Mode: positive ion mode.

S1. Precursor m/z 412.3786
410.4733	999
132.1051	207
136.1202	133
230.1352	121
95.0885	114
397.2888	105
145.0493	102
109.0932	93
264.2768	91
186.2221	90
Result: Best ion formula, uncertain: C25H50NO3+. Some main peaks are unassigned, so the spectrum may be mixed. Eluted at 548 s.

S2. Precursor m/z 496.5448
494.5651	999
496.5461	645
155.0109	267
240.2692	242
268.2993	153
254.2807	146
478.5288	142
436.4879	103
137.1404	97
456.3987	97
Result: Best ion formula, uncertain: C33H70NO+. This scan alone may not settle the call. Eluted at 570 s.

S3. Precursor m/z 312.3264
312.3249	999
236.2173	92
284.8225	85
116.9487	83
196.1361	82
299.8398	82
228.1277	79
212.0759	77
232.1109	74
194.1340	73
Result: Best ion formula, uncertain: C20H42NO+. Eluted at 578 s.

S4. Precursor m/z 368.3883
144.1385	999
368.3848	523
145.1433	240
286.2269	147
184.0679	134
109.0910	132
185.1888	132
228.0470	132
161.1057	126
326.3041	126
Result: Ranked ion formulas (unconfirmed): C24H50NO+ (26% of fragment height). By mass alone: 144.1385 C8H18NO+. Eluted at 582 s.

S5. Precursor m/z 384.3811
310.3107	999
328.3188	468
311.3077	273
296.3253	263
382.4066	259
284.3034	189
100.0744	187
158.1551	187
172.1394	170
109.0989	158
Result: The ion is C24H50NO2+. This scan alone may not settle the call. Some main peaks are unassigned, so the spectrum may be mixed. Eluted at 595 s.

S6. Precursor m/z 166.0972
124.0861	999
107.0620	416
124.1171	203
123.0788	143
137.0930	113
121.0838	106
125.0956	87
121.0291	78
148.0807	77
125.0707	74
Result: Best ion formula, uncertain: C8H12N3O+. (p = 0.68). Eluted at 598 s.
Chance of each structure for C8H11N3O [M+H]+: CC(=O)Nc1ccc(C)c(N)n1 (in silico) 4%; CC(=O)Nc1cc(C)cc(N)n1 (in silico) 3%; CC(=O)Nc1nc(N)ccc1C (in silico) 3%; something else 90%
Peak assignments: m/z 125.0707 C6H9N2O+ (loss of C2H3N); m/z 124.0861 C6H10N3+ (loss of C2H2O); m/z 123.0788 C6H9N3+•

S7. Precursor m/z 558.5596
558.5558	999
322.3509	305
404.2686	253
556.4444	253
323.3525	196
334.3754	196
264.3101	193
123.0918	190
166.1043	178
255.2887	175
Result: Best ion formula, uncertain: C36H73NNaO+. Another ion of the same compound would help confirm this. Some main peaks are unassigned, so the spectrum may be mixed. Eluted at 607 s.

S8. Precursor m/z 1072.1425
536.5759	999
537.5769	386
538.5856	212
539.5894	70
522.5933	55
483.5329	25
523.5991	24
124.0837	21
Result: Best ion formula, uncertain: C72H147N2O2+. Another ion of the same compound would help confirm this. Some main peaks are unassigned, so the spectrum may be mixed. Eluted at 612 s.

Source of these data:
Study organism: Pseudomonas aeruginosa group
Acquired on: maXis
Study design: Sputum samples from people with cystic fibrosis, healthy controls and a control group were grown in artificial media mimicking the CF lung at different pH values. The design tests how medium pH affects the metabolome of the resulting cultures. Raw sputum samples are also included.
Sample metadata: setting: pH 6.5; health: cystic fibrosis; material: sputum culture in artificial CF medium
Title: WinCF pH Experiments
